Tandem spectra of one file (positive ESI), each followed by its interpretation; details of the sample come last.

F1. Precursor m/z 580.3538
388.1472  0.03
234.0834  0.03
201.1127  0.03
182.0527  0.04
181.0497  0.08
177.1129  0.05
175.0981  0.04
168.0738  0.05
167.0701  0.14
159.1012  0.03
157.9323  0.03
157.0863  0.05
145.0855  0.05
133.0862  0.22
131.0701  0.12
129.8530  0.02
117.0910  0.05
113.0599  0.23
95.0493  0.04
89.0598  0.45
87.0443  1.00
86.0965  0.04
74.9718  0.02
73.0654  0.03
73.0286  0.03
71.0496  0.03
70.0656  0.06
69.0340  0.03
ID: Tentative composition C24H54NO14+. Retention time: 2.6 min.
Candidates for C24H50O14 [M+NH4]+, with the chance of each: OCCOCCOCCOCCOCCOCCOCCOCCOCCOCCOCCOCCOO 20%; OCCOCCOCCOCCOCCOCCOOCCOCCOCCOCCOCCOCCO 4%; none of these 76%

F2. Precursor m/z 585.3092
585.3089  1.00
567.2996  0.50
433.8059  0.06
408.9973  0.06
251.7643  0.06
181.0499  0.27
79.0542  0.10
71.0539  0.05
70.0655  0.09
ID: Precursor loses H2O to 567.2996. Fragments with one fitting formula: 79.0542 C6H7+, 70.0655 C4H8N+. Commonly read as 70.0655 (proline immonium), though other structures fit. Ranked ion formulas (unconfirmed): C33H46ClN2O5+ 0.15. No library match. Retention time: 2.6 min.

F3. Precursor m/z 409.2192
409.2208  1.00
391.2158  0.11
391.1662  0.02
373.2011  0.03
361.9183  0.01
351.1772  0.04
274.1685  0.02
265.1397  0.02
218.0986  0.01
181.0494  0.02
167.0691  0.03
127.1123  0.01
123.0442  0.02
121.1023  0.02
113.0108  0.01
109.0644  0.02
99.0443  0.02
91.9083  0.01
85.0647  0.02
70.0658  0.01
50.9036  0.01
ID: Fragments with one fitting formula: 123.0442 C7H7O2+, 99.0443 C5H7O2+, 85.0647 C5H9O+. Formula: undetermined. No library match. Retention time: 2.6 min.

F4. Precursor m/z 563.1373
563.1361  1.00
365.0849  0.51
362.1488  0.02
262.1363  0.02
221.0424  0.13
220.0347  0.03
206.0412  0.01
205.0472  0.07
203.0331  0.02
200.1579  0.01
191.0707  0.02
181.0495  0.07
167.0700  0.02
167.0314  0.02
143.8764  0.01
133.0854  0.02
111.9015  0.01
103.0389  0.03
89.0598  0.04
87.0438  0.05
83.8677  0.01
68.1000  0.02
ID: Tentatively COc1cc(C(=O)OCC2OC(Oc3c(OC)cc(C(=O)O)cc3OC)C(O)C(O)C2O)cc(OC)c1O or a related isomer (C24H28O14, [M+Na]+). Retention time: 2.6 min.
Candidates for C24H28O14 [M+Na]+, with the chance of each: COc1cc(C(=O)OCC2OC(Oc3c(OC)cc(C(=O)O)cc3OC)C(O)C(O)C2O)cc(OC)c1O 61%; COc1cc(C(=O)OCC2OC(OC(=O)c3cc(OC)c(O)c(OC)c3)C(O)C(O)C2O)cc(OC)c1O 12%; none of these 27%

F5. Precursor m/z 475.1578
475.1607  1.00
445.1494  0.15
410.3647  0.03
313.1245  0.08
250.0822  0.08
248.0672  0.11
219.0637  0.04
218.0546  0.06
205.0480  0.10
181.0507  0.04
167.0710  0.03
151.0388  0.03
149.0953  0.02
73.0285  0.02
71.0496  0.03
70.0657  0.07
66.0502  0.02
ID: Fragments with one fitting formula: 167.0710 C9H11O3+, 71.0496 C4H7O+, 70.0657 C4H8N+. Commonly read as 70.0657 (proline immonium), though other structures fit. Formula: undetermined. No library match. Retention time: 2.7 min.

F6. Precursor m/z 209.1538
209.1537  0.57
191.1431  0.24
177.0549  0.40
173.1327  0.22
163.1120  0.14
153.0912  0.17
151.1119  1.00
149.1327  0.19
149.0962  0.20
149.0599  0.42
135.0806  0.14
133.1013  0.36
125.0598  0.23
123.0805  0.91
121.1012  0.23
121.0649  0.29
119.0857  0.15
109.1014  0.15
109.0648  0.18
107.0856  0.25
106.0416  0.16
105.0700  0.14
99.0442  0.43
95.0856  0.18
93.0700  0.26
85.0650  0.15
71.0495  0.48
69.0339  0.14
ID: Precursor loses H2O to 191.1431, 2 H2O to 173.1327, C4H8 to 153.0912, C2H4O2 to 149.1327. The ion is C13H21O2+. This scan alone may not settle the call. Retention time: 2.7 min.

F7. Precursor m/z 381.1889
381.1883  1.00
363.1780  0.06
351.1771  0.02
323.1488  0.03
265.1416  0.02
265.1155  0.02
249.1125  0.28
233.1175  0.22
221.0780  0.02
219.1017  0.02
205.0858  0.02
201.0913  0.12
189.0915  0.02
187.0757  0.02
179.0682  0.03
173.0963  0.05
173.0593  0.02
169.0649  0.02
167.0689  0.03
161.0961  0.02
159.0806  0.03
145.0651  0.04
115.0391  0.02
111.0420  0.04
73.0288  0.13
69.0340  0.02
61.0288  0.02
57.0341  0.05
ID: Precursor loses H2O to 363.1780. Ion C18H30NaO7+, likely [M+Na]+ of C18H30O7; structure open. Retention time: 2.7 min.

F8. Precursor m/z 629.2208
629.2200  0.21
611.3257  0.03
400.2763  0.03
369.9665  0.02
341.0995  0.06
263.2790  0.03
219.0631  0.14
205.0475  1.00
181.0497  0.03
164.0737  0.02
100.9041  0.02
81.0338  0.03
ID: Ion C30H38NaO13+, likely [M+Na]+ of C30H38O13; structure open. Retention time: 2.7 min.

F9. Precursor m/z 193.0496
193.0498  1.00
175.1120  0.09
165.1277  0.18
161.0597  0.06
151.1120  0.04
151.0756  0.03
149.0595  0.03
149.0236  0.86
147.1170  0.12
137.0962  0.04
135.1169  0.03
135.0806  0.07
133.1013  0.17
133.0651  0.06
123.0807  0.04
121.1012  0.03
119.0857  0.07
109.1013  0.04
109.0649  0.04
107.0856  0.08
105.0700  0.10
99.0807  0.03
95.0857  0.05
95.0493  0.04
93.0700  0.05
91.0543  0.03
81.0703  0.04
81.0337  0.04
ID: Tentative composition C10H9O4+. The call may need more than this one scan. Retention time: 2.7 min.
Candidates, with the chance of each: 4-[(2-hydroxyethoxy)carbonyl]benzoic acid, O=C(O)c1ccc(C(=O)OCCO)cc1 as [M+H-H2O]+ 10%; 3,6-dioxabicyclo[6.2.2]dodeca-1(10),8,11-triene-2,7-dione, O=C1OCCOC(=O)c2ccc1cc2 as [M+H]+ 5%; none of these 85%

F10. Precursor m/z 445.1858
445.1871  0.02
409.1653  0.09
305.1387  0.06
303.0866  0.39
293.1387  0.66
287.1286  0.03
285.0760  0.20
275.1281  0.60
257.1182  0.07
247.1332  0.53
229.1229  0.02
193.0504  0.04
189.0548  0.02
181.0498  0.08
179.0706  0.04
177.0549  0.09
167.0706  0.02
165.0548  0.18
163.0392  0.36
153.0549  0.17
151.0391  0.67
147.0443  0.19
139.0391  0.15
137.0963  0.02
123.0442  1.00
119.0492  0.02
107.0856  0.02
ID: Ion C24H29O8+, likely [M+H]+ of C24H28O8; structure open. Retention time: 2.7 min.

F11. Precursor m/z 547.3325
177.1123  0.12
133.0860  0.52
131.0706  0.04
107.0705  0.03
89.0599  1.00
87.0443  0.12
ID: [M+H]+ of C24H50O13; best candidate, uncertain: dodecaethylene glycol, OCCOCCOCCOCCOCCOCCOCCOCCOCCOCCOCCOCCO. Retention time: 2.7 min.
Candidates for C24H50O13 [M+H]+, with the chance of each: dodecaethylene glycol, OCCOCCOCCOCCOCCOCCOCCOCCOCCOCCOCCOCCO 61%; none of these 39%

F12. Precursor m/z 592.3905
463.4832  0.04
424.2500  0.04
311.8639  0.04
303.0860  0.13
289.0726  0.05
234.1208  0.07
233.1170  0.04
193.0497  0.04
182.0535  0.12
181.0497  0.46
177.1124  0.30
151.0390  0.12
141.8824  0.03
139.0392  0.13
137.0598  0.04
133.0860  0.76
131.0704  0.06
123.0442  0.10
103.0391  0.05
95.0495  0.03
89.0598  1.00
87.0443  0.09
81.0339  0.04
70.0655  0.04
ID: Ion C26H58NO13+, likely [M+NH4]+ of C26H54O13; structure open. Retention time: 2.7 min.
Candidates for C26H54O13 [M+NH4]+, with the chance of each: CCOCCOCCOCCOCCOCCOCCOCCOCCOCCOCCOCCOCCO 30%; OCCOCCOCCOCCOCCOCCCCOCCOCCOCCOCCOCCOCCO 14%; none of these 56%

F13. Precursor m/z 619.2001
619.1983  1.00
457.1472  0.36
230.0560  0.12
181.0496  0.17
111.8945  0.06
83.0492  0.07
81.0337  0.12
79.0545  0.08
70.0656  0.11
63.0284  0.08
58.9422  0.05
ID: Precursor loses C6H10O5 to 457.1472. Fragments with one fitting formula: 81.0337 C5H5O+, 79.0545 C6H7+, 70.0656 C4H8N+. Commonly read as 70.0656 (proline immonium), though other structures fit. Formula: undetermined. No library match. Retention time: 2.7 min.

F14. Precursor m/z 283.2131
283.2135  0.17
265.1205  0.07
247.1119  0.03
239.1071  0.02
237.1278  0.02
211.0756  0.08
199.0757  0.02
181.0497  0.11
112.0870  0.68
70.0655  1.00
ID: Fragments with one fitting formula: 112.0870 C5H10N3+, 70.0655 C4H8N+. Commonly read as 70.0655 (proline immonium), though other structures fit. Ranked ion formulas (unconfirmed): C14H27N4O2+ 0.22. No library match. Retention time: 2.7 min.

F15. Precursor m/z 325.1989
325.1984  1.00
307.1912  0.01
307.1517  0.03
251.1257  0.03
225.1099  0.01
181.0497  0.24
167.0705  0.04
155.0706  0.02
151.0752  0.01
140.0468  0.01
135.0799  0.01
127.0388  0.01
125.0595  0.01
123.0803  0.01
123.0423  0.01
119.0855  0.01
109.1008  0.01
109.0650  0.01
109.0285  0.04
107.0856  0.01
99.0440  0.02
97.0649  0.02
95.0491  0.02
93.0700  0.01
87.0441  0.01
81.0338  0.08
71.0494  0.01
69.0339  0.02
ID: Tentative composition C16H30NaO5+. This scan alone may not settle the call. Retention time: 2.8 min.

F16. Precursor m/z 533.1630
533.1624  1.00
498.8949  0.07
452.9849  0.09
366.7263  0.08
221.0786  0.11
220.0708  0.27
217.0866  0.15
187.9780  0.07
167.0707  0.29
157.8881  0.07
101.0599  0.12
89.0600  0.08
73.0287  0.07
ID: Tentative composition C24H30NaO12+. Retention time: 2.8 min.

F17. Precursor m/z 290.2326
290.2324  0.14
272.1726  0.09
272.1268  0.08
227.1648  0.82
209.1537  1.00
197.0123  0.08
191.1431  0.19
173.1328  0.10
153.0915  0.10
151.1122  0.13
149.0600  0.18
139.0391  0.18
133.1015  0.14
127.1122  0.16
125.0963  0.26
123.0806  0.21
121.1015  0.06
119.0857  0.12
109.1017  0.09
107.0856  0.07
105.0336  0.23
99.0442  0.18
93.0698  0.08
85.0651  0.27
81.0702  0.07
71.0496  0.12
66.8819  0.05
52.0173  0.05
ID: Ion C15H32NO4+, likely [M+NH4]+ of C15H28O4; structure open. Retention time: 2.8 min.

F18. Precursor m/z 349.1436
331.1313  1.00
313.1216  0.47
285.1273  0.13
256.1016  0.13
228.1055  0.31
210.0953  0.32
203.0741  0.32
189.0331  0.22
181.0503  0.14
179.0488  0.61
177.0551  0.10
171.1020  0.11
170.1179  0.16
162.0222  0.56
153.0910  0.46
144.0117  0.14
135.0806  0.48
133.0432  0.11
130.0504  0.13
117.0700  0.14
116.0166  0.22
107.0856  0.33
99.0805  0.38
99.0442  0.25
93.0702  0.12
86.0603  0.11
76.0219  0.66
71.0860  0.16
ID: Precursor loses 2 H2O to 313.1216, CH2O2 + H2O to 285.1273. Ion C14H25N2O6S+, likely [M+H]+ of C14H24N2O6S; structure open. Retention time: 2.8 min.
Candidates for C14H24N2O6S [M+H]+, with the chance of each: CCCCCC(=O)C(CC(=O)O)SCC(N)C(=O)NCC(=O)O (in silico) 10%; none of these 90%

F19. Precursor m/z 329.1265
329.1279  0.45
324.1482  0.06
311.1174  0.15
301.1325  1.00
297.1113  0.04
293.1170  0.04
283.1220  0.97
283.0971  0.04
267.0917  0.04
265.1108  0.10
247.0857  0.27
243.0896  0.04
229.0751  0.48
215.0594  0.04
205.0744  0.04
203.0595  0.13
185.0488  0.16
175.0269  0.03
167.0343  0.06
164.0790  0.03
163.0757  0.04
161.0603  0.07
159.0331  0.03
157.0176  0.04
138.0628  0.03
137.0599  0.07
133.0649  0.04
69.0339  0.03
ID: Likely metal adduct ion. Retention time: 2.8 min.

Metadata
Sample origin: Homo sapiens
MS platform: Q Exactive
Run details: extract: methanol-water (4:1); treatment: bacteriophage therapy with antibiotics; time: day 26; method: C18 reverse phase, positive ESI, Q Exactive; clinical group: Staphylococcus aureus device infection; material: saliva swab
Study: Bacteriophage
Keywords: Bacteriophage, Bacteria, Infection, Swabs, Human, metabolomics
